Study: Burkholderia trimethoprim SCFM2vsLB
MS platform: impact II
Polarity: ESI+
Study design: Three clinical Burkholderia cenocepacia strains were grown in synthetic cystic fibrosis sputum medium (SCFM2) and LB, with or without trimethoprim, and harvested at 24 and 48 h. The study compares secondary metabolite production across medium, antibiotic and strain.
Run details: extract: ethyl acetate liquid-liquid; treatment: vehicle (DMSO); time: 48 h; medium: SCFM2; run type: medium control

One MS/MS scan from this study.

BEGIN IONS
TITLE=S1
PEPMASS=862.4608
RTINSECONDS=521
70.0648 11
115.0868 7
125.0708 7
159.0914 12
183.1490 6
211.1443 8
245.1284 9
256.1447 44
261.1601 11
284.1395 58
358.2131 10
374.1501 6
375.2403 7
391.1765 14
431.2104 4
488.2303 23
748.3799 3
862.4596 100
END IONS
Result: By mass alone: 115.0868 C5H11N2O+, 70.0648 C4H8N+. Commonly read as 70.0648 (proline immonium), though other structures fit. No formula scored well. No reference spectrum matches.
